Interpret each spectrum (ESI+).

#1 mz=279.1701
55.055 (I=4) 72.081 (I=72) [C4H10N+] 120.081 (I=66) [C8H10N+ (C7H13NO3 lost)] 121.065 (I=1) 131.049 (I=1) 132.102 (I=7) [C6H14NO2+ (C9H9NO lost)] 163.075 (I=2) 180.102 (I=100) [C10H14NO2+ (C5H9NO lost)] 219.149 (I=4) [C13H19N2O+ (C2H4O2 lost)] 230.081 (I=3) 247.107 (I=2) 248.092 (I=8) 261.124 (I=3) 262.108 (I=1) 279.170 (I=17) [C15H23N2O3+ (precursor)]
Result: Tentatively COC(=O)C(Cc1ccccc1)NC(=O)C(N)C(C)C or a related isomer (C15H22N2O3, [M+H]+). Class: Carboxylic acids and derivatives. Confidence 0.51. tR 191 s.
Structure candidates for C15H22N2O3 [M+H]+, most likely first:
COC(=O)C(Cc1ccccc1)NC(=O)C(N)C(C)C (0.35)
methyl 2-(2-aminopentanoylamino)-3-phenylpropanoate, CCCC(N)C(=O)NC(Cc1ccccc1)C(=O)OC (0.08)
not listed (0.57)

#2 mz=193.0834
57.034 (I=6) [C3H5O+ (C6H9NaO2 lost)] 59.050 (I=100) [C3H7O+ (C6H7NaO2 lost)] 99.081 (I=1) 105.070 (I=2) 107.960 (I=8) 117.091 (I=11) [C6H13O2+ (C3HNaO lost)] 119.086 (I=2) 133.029 (I=1) 133.065 (I=2) 133.101 (I=1) 137.060 (I=1) 147.080 (I=3) 147.117 (I=2) 151.950 (I=2) 165.091 (I=2) 169.960 (I=3) 175.076 (I=1) 175.087 (I=2) 175.112 (I=1) 176.071 (I=1) 193.084 (I=35) [C9H14NaO3+ (precursor)]
Result: Ion C9H14NaO3+, likely [M+Na]+ of C9H14O3; structure open. This scan alone may not settle the call. Confidence 0.72. tR 191 s.

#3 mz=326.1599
88.040 (I=7) [C3H6NO2+] 175.112 (I=6) [C12H15O+ (C4H9NO5 lost)] 203.107 (I=10) [C13H15O2+ (C3H9NO4 lost)] 212.128 (I=10) [C11H18NO3+ (C5H6O3 lost)] 216.198 (I=33) 220.097 (I=6) [C12H14NO3+ (C4H10O3 lost)] 234.113 (I=7) [C13H16NO3+ (C3H8O3 lost)] 245.065 (I=9) 248.092 (I=8) [C13H14NO4+ (C3H10O2 lost)] 259.081 (I=6) 262.107 (I=11) 266.102 (I=7) 276.086 (I=6) 280.118 (I=14) [C14H18NO5+ (C2H6O lost)] 280.154 (I=35) [C15H22NO4+ (CH2O2 lost)] 290.102 (I=7) 294.096 (I=8) 308.113 (I=29) 308.131 (I=7) 308.146 (I=14) 308.222 (I=6) 326.159 (I=100) [C16H24NO6+ (precursor)]
Result: Ion C16H24NO6+, likely [M+H]+ of C16H23NO6; structure open. Confidence 0.76. tR 192 s.

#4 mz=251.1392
159.080 (I=1) [C11H11O+ (C2H8N2O2 lost)] 163.075 (I=1) [C10H11O2+ (C3H8N2O lost)] 177.102 (I=14) [C10H13N2O+ (C3H6O2 lost)] 191.070 (I=2) [C11H11O3+ (C2H8N2 lost)] 191.081 (I=1) [C10H11N2O2+ (C3H8O lost)] 191.107 (I=2) [C12H15O2+ (CH4N2O lost)] 191.118 (I=2) [C11H15N2O+ (C2H4O2 lost)] 205.086 (I=2) [C12H13O3+ (CH6N2 lost)] 205.097 (I=1) [C11H13N2O2+ (C2H6O lost)] 205.122 (I=2) 206.117 (I=2) [C12H16NO2+ (CH3NO lost)] 219.076 (I=3) 219.112 (I=5) [C12H15N2O2+ (CH4O lost)] 220.941 (I=2) 220.957 (I=1) 220.969 (I=1) 233.081 (I=1) 233.092 (I=7) 233.117 (I=2) 233.128 (I=2) [C13H17N2O2+ (H2O lost)] 234.112 (I=1) [C13H16NO3+ (NH3 lost)] 251.139 (I=100) [C13H19N2O3+ (precursor)]
Result: Best ion formula, uncertain: C13H19N2O3+. Confidence 0.74. tR 193 s.

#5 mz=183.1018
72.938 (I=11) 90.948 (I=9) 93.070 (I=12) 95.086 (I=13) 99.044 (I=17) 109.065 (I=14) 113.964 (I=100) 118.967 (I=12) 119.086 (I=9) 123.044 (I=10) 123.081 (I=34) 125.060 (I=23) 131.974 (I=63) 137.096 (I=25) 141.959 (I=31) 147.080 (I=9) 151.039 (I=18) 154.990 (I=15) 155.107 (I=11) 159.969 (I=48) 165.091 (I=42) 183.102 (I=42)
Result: Ion C10H15O3+, likely [M+H]+ of C10H14O3; structure open. Much of the strong signal is not assigned to this ion. tR 193 s.

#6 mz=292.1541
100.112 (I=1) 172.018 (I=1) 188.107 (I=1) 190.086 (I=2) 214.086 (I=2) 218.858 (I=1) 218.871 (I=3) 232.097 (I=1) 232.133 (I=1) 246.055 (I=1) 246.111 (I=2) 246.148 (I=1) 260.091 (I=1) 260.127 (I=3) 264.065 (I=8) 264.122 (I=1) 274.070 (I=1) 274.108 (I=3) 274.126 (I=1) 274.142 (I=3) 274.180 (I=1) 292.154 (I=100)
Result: Best ion formula, uncertain: C16H22NO4+. tR 195 s.

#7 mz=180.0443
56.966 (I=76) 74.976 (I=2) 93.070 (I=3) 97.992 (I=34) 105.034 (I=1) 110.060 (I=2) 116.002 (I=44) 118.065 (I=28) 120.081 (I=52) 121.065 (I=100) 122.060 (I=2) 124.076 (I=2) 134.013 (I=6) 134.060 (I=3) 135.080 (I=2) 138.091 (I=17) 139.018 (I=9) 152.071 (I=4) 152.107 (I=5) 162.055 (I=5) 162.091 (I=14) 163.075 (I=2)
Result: Reads as calcium adduct ion (CaC6H10N3O+). Confidence 0.77. tR 195 s.

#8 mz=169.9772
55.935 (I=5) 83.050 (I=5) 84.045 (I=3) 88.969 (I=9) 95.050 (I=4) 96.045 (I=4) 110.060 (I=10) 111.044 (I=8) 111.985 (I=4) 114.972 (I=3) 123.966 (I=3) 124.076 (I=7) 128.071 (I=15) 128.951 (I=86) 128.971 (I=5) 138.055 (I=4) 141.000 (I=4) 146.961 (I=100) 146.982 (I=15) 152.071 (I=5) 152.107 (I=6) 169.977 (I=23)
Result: Likely inorganic or metal-containing ion. Confidence 0.80. tR 195 s.

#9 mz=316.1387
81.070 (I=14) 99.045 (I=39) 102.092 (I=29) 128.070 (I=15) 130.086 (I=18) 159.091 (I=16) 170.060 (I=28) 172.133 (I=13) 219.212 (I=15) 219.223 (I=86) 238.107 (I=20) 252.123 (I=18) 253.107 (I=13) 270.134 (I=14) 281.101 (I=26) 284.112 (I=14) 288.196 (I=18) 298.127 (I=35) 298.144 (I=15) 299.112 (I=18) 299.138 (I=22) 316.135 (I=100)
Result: Best ion formula, uncertain: C14H22NO7+. tR 198 s.

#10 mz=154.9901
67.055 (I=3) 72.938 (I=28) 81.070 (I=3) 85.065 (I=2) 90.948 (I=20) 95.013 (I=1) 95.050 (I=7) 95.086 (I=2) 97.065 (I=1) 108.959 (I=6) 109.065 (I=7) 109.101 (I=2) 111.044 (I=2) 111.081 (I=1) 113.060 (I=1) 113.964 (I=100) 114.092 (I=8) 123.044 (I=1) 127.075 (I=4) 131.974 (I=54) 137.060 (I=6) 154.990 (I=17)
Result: Likely inorganic or metal-containing ion. Confidence 0.80. tR 198 s.

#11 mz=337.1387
124.076 (I=3) [C7H10NO+] 152.071 (I=3) [C8H10NO2+ (C8H11NO4 lost)] 184.097 (I=8) [C9H14NO3+ (C7H7NO3 lost)] 187.112 (I=3) [C13H15O+ (C3H6N2O5 lost)] 213.091 (I=3) [C14H13O2+ (C2H8N2O4 lost)] 217.086 (I=3) [C13H13O3+ (C3H8N2O3 lost)] 227.107 (I=3) [C15H15O2+ (CH6N2O4 lost)] 231.102 (I=4) [C14H15O3+ (C2H6N2O3 lost)] 259.109 (I=5) [C14H15N2O3+ (C2H6O3 lost)] 273.112 (I=3) 273.124 (I=3) [C15H17N2O3+ (CH2O2 + H2O lost)] 274.108 (I=3) [C15H16NO4+ (CH5NO2 lost)] 277.119 (I=7) [C14H17N2O4+ (C2H4O2 lost)] 287.103 (I=5) [C15H15N2O4+ (CH6O2 lost)] 291.136 (I=7) 292.118 (I=3) [C15H18NO5+ (CH3NO lost)] 305.114 (I=15) [C15H17N2O5+ (CH4O lost)] 305.150 (I=3) 319.131 (I=24) 319.167 (I=4) 320.113 (I=5) [C16H18NO6+ (NH3 lost)] 337.140 (I=100) [C16H21N2O6+ (precursor)]
Result: Composition C16H21N2O6+; not identified further. Confidence 0.95. tR 198 s.

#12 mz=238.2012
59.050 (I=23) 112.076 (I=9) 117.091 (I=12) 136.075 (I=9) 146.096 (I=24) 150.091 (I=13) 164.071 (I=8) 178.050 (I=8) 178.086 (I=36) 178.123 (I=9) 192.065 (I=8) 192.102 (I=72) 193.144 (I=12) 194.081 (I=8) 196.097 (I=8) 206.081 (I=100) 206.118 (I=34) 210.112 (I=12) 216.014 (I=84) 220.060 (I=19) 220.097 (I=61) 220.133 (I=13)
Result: Best ion formula, uncertain: C11H28NO4+. The call may need more than this one scan. tR 199 s.

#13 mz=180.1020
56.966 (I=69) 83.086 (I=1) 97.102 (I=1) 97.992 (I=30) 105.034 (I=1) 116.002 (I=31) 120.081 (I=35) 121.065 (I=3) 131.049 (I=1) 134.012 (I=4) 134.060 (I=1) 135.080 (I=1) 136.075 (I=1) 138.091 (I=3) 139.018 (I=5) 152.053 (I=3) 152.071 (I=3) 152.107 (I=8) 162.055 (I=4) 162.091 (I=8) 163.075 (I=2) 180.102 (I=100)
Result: Composition C10H14NO2+; not identified further. tR 200 s.

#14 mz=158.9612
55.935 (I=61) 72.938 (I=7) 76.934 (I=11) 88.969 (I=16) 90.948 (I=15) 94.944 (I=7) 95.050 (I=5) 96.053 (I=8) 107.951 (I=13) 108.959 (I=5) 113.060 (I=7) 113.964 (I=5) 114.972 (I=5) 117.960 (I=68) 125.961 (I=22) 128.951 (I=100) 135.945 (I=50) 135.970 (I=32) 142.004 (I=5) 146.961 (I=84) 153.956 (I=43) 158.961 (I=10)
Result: Likely inorganic or metal-containing ion. Confidence 0.80. tR 200 s.

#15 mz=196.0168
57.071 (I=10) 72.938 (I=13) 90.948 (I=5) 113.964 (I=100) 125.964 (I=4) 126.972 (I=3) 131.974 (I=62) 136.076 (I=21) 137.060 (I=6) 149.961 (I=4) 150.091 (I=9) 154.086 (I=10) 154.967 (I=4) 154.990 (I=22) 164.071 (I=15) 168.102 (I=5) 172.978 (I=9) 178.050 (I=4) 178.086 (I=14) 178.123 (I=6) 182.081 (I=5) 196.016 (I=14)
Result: Reads as iron adduct ion (FeC6H10N3O+). Confidence 0.89. tR 200 s.

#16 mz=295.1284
124.076 (I=5) [C7H10NO+ (C7H9NO4 lost)] 177.102 (I=6) [C10H13N2O+ (C4H6O4 lost)] 189.091 (I=3) [C12H13O2+ (C2H6N2O3 lost)] 217.086 (I=3) [C13H13O3+ (CH6N2O2 lost)] 217.097 (I=4) [C12H13N2O2+ (C2H6O3 lost)] 221.092 (I=14) [C11H13N2O3+ (C3H6O2 lost)] 231.101 (I=3) 232.097 (I=3) [C13H14NO3+ (CH5NO2 lost)] 233.093 (I=3) [C12H13N2O3+ (C2H6O2 lost)] 234.112 (I=3) [C13H16NO3+ (CH3NO2 lost)] 235.108 (I=9) [C12H15N2O3+ (C2H4O2 lost)] 249.124 (I=7) [C13H17N2O3+ (CH2O2 lost)] 250.107 (I=4) [C13H16NO4+ (CH3NO lost)] 251.139 (I=11) [C13H19N2O3+ (CO2 lost)] 259.108 (I=3) [C14H15N2O3+ (2 H2O lost)] 263.102 (I=7) 263.139 (I=3) 277.084 (I=4) 277.119 (I=18) [C14H17N2O4+ (H2O lost)] 277.155 (I=3) 278.102 (I=5) [C14H16NO5+ (NH3 lost)] 295.129 (I=100) [C14H19N2O5+ (precursor)]
Result: Ion C14H19N2O5+, likely [M+H]+ of C14H18N2O5; structure open. Confidence 0.83. tR 201 s.

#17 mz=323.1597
124.076 (I=31) [C7H10NO+ (C9H13NO4 lost)] 164.070 (I=11) [C9H10NO2+ (C7H13NO3 lost)] 201.091 (I=10) [C13H13O2+ (C3H10N2O3 lost)] 215.107 (I=10) [C14H15O2+ (C2H8N2O3 lost)] 217.784 (I=25) 218.118 (I=9) [C13H16NO2+ (C3H7NO3 lost)] 219.102 (I=11) [C13H15O3+ (C3H8N2O2 lost)] 220.097 (I=9) [C12H14NO3+ (C4H9NO2 lost)] 230.081 (I=12) [C13H12NO3+ (C3H11NO2 lost)] 233.093 (I=17) [C12H13N2O3+ (C4H10O2 lost)] 247.109 (I=24) [C13H15N2O3+ (C3H8O2 lost)] 251.104 (I=9) 261.113 (I=13) [C15H17O4+ (CH6N2O lost)] 262.108 (I=13) [C14H16NO4+ (C2H7NO lost)] 265.119 (I=11) [C13H17N2O4+ (C3H6O lost)] 275.103 (I=100) [C14H15N2O4+ (C2H8O lost)] 279.135 (I=21) [C14H19N2O4+ (C2H4O lost)] 280.118 (I=13) [C14H18NO5+ (C2H5N lost)] 289.107 (I=9) 293.113 (I=59) [C14H17N2O5+ (C2H6 lost)] 307.131 (I=57) 308.113 (I=22)
Result: Best ion formula, uncertain: C16H23N2O5+. This scan alone may not settle the call. Confidence 0.87. tR 201 s.

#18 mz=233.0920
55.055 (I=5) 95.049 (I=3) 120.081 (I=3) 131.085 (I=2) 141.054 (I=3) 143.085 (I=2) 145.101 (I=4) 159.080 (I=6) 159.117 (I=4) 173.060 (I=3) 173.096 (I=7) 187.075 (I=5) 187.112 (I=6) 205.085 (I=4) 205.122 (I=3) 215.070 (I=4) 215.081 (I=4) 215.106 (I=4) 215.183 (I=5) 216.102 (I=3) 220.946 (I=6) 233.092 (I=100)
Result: Composition C12H13N2O3+; not identified further. This scan alone may not settle the call. tR 201 s.

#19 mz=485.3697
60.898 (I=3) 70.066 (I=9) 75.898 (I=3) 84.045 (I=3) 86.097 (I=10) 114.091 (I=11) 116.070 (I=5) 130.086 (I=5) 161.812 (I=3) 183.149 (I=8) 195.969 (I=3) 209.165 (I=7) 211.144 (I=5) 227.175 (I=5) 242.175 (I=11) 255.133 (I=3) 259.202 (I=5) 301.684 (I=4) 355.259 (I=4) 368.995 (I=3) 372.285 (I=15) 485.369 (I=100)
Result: Formula candidates: C25H49N4O5+ (69% of fragment height). By mass alone: 130.086 C6H12NO2+, 116.070 C5H10NO2+, 114.091 C6H12NO+, 86.097 C5H12N+, 84.045 C4H6NO+, 70.066 C4H8N+. tR 202 s.

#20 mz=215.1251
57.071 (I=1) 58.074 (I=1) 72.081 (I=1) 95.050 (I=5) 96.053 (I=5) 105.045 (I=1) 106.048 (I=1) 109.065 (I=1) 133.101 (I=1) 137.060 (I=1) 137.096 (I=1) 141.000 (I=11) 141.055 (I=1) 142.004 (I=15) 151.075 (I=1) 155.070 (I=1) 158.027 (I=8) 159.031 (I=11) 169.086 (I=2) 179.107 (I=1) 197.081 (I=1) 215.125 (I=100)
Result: Composition C9H20NaO4+; not identified further. Another ion of the same compound would help confirm this. tR 202 s.

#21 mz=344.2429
62.061 (I=5) [C2H8NO+] 72.081 (I=5) [C4H10N+] 81.070 (I=4) [C6H9+] 84.081 (I=3) 86.097 (I=10) [C5H12N+] 101.024 (I=4) [C4H5O3+] 102.092 (I=100) [C5H12NO+] 119.034 (I=3) 123.117 (I=18) [C9H15+] 128.107 (I=4) [C7H14NO+] 161.081 (I=2) 184.170 (I=4) 185.165 (I=10) 213.160 (I=7) 215.882 (I=6) 215.896 (I=4) 227.143 (I=3) 280.117 (I=1) 300.111 (I=1) 312.192 (I=2) 326.122 (I=1) 344.242 (I=99) [C18H34NO5+ (precursor)]
Result: Best ion formula, uncertain: C18H34NO5+. Confidence 0.69. tR 202 s.

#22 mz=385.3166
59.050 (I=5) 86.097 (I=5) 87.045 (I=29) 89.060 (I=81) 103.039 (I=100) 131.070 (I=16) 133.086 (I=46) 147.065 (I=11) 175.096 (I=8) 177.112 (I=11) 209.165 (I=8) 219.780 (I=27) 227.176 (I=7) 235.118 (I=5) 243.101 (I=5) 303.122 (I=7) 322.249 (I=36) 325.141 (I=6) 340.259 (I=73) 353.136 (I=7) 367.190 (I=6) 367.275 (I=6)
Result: Precursor loses C2H7N to 340.259. By mass alone: 147.065 C6H11O4+, 133.086 C6H13O3+, 131.070 C6H11O3+, 103.039 C4H7O3+, 89.060 C4H9O2+, 87.045 C4H7O2+. tR 203 s.

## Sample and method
Source given for the study: environmental samples
Study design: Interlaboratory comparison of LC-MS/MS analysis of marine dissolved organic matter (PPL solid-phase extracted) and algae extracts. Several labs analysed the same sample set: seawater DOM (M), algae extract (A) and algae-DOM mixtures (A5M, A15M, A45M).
Material: algae extract 5% in marine DOM
Method: laboratory 8
Extract: PPL solid-phase extraction
Title: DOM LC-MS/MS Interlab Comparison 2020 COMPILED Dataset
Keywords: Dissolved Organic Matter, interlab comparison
